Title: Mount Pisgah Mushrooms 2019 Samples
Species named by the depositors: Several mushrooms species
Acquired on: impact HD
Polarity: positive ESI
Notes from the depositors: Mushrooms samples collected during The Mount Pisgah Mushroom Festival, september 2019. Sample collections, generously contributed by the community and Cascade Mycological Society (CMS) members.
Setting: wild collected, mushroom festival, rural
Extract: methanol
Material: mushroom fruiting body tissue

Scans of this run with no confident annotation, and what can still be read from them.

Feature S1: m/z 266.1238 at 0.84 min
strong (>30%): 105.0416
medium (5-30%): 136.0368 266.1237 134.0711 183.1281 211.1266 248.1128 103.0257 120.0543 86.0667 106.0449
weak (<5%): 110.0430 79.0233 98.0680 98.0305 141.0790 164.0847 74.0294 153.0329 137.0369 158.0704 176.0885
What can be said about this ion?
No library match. Candidate ion formulas, none certain: C10H20NO7+ (score 0.63, explains 40%). Top candidate: [M+H]+ of C10H19NO7.

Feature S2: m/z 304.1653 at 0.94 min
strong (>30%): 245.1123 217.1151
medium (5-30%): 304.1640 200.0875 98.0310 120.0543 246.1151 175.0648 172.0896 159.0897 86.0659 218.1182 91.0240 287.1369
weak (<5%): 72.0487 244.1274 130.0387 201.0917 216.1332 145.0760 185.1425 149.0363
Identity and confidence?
Reads as magnesium adduct ion (MgC14H29O3Cl+).

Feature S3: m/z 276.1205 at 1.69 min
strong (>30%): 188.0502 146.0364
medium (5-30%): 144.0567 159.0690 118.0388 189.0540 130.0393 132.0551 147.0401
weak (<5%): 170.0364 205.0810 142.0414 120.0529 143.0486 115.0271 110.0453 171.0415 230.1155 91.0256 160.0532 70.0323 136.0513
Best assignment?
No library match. No formula scored well. Small ions: 132.0551 C7H6N3+, 130.0393 C7H4N3+.

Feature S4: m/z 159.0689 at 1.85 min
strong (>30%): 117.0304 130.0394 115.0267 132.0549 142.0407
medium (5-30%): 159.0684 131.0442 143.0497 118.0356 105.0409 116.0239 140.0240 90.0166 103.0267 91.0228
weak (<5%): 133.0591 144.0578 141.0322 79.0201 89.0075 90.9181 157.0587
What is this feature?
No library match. No formula scored well.

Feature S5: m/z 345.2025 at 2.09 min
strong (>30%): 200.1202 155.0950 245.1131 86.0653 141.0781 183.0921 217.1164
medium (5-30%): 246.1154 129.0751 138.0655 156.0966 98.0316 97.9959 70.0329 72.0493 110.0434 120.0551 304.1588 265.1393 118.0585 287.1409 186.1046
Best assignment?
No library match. Candidate ion formulas, none certain: C16H29N2O6+ (score 0.15, explains 44%). Small ions: 138.0655 C6H8N3O+, 120.0551 C6H6N3+.

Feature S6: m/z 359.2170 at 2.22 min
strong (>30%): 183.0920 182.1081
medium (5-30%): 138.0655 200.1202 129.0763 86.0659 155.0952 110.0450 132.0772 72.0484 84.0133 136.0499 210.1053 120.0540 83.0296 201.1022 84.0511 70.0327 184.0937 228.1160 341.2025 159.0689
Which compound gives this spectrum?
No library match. Candidate ion formulas, none certain: C17H31N2O6+ (score 0.22, explains 37%). Small ions: 138.0655 C6H8N3O+.

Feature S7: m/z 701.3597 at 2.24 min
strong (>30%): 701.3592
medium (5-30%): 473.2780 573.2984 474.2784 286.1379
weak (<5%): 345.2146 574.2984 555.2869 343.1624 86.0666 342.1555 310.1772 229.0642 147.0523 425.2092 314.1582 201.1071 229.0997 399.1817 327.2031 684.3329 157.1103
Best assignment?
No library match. Candidate ion formulas, none certain: C42H48F3N2O4+ (score 0.85, explains 95%); C36H53N4O8S+ (score 0.11, explains 92%). Top candidate: [M+H]+ of C42H47F3N2O4. Under C42H48F3N2O4+: main product ions: 684.3329 C42H45F3NO4+, 327.2031 C18H26F3N2+, 314.1582 C13H23F3NO4+, 310.1772 C18H23F3N+, 229.0997 C7H15F2N2O4+, 229.0642 C17H9O+, 201.1071 C14H14F+.

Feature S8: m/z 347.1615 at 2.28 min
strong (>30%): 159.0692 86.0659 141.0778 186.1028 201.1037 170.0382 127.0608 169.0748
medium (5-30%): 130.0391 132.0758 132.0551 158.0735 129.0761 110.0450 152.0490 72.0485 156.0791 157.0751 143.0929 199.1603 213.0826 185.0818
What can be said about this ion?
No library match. No formula scored well. Mass differences fit C6H10O4 to 201.1037. Small ions: 157.0751 C10H9N2+, 132.0551 C7H6N3+, 130.0391 C7H4N3+.

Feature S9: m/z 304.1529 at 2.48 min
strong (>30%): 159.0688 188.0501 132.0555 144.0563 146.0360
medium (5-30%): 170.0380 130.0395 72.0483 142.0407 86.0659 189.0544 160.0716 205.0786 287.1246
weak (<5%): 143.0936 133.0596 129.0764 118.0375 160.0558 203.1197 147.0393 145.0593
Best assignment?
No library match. No formula scored well. Small ions: 132.0555 C7H6N3+, 130.0395 C7H4N3+.

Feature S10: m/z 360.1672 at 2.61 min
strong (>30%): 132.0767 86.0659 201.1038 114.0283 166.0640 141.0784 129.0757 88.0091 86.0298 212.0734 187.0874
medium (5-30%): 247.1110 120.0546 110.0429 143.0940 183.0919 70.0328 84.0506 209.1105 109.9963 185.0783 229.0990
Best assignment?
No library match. No formula scored well.

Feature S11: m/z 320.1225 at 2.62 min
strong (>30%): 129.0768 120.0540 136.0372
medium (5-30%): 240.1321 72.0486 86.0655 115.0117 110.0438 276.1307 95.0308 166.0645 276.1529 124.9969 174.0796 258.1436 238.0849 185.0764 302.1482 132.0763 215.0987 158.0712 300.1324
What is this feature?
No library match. No formula scored well. Mass differences fit CO2 to 276.1307. Small ions: 158.0712 C9H8N3+.

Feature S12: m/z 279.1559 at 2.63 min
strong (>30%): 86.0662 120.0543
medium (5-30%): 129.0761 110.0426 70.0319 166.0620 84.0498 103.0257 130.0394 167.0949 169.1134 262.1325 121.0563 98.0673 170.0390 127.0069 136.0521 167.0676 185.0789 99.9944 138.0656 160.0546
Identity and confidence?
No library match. No formula scored well. Small ions: 138.0656 C6H8N3O+, 130.0394 C7H4N3+.

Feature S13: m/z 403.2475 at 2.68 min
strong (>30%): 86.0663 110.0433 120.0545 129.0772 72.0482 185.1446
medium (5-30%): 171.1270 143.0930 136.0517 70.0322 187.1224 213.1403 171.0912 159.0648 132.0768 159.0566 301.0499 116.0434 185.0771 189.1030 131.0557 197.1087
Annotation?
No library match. No formula scored well. Small ions: 171.0912 C11H11N2+.

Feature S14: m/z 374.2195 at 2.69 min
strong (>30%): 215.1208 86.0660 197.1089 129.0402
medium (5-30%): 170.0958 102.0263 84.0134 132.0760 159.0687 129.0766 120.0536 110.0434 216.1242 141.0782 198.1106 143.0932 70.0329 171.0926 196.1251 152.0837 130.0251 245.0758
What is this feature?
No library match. No formula scored well. Small ions: 170.0958 C12H12N+.

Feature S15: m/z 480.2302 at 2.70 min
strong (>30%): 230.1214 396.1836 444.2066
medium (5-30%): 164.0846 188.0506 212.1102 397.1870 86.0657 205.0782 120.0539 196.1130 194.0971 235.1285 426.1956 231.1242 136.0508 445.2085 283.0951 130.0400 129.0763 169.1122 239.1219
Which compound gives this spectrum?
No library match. No formula scored well. Mass differences fit 2 H2O to 444.2066, 3 H2O to 426.1956.

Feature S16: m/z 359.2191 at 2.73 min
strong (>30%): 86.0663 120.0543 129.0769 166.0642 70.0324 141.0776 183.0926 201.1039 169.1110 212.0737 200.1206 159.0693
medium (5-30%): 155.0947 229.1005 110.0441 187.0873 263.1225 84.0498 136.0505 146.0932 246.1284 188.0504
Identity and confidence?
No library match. No formula scored well.

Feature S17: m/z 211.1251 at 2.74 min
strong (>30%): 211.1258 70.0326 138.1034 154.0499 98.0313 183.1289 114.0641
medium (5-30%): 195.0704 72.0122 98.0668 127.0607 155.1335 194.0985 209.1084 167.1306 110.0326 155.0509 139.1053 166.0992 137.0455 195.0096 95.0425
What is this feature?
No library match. No formula scored well. Mass differences fit NH3 to 194.0985, CO to 183.1289.

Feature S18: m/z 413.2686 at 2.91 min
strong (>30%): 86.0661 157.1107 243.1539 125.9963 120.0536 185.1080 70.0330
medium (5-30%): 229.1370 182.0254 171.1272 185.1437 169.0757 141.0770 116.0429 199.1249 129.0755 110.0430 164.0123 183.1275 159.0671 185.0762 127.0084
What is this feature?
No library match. No formula scored well. Small ions: 141.0770 C5H9N4O+.

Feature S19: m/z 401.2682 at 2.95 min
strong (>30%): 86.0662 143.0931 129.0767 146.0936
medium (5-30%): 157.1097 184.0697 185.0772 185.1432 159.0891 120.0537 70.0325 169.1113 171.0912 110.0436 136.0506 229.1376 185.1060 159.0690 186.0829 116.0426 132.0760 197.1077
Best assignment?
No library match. No formula scored well. Small ions: 171.0912 C11H11N2+.

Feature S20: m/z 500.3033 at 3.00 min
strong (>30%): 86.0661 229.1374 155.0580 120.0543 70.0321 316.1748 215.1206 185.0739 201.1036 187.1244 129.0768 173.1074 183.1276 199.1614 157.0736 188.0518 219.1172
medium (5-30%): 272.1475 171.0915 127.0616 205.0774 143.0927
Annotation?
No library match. No formula scored well. Small ions: 173.1074 C11H13N2+, 171.0915 C11H11N2+.

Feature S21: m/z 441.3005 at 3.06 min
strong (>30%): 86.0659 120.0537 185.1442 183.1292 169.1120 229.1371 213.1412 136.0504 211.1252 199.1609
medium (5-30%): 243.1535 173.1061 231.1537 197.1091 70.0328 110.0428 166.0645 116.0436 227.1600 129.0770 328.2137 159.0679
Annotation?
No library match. No formula scored well.

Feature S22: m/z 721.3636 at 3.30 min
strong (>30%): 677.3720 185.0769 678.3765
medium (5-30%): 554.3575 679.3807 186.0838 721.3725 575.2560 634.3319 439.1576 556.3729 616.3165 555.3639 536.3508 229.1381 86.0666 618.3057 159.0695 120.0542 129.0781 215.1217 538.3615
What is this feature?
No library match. No formula scored well. Mass differences fit CO2 to 677.3720.
